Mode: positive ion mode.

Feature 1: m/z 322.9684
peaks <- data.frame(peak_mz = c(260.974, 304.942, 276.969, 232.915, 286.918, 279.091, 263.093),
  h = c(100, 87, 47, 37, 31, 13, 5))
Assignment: Likely inorganic or metal-containing ion. Estimated probability 0.65. RT = 1003 s Energy setting: 35.

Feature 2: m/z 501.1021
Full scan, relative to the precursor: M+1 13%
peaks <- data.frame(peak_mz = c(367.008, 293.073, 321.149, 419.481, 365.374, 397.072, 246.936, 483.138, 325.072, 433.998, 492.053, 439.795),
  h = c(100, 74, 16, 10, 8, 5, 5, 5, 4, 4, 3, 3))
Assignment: Candidate ion formulas, none certain: C18H22N4O11P+, score 0.57. Top candidate: [M+H]+ of C18H21N4O11P. Assuming C18H22N4O11P+: fragment formulas: 367.008 C12H8N4O8P+, 293.073 C8H13N4O8+. RT = 996 s Energy setting: 35.

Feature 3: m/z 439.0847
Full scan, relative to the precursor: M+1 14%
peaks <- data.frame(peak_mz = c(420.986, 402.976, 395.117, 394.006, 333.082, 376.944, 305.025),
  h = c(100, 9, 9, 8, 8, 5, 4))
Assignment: Likely inorganic or metal-containing ion. Estimated probability 0.80. RT = 909 s Energy setting: 35.

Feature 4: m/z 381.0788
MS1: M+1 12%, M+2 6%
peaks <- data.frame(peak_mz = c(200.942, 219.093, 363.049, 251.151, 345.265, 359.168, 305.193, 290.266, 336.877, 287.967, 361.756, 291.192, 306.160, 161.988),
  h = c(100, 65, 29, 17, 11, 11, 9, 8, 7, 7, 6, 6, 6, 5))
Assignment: Candidate ion formulas, none certain: C15H20Cl2FN2O4+, score 0.97. Top candidate: [M+H]+ of C15H19Cl2FN2O4. RT = 930 s Energy setting: 35.

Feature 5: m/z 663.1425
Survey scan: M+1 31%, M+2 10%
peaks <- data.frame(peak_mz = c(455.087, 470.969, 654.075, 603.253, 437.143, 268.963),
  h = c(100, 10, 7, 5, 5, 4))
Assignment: Candidate ion formulas, none certain: C25H32N2O17P+, score 0.11. RT = 915 s Energy setting: 35.

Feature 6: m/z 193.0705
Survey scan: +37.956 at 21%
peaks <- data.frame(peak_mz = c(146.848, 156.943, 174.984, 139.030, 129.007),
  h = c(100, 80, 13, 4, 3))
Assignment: Best ion formula, uncertain: C7H13O6+. A better scan would help confirm this. Some main peaks are unassigned, so the spectrum may be mixed. RT = 806 s Energy setting: 35.

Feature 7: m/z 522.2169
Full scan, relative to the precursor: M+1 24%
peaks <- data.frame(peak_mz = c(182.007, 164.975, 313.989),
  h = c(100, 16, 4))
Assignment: [M+H]+ of C27H31N5O4S; a weak lead is [H]N=C(N)c1ccc(CC(NC(=O)CNS(=O)(=O)c2ccc3ccccc3c2)C(=O)N2CCCCC2)cc1 or something close to it. Estimated probability 0.52. RT = 1059 s Energy setting: 35.
Structure candidates for C27H31N5O4S [M+H]+, most likely first: [H]N=C(N)c1ccc(CC(NC(=O)CNS(=O)(=O)c2ccc3ccccc3c2)C(=O)N2CCCCC2)cc1: 0.52; something else: 0.48

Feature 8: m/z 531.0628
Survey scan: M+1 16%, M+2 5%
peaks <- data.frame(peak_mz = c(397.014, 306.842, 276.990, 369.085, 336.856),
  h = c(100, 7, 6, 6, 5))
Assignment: Unknown. RT = 986 s Energy setting: 35.

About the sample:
Listed for the study as a whole: Petroselinum crispum, blank sample
MS platform: LTQ-FT (Thermo Fisher Scientific)
Sample: organism: Petroselinum crispum; treatment: cultivation shelf grown; cultivar: Paramount; tissue: shoot
Project: LC-MS analysis of parsley
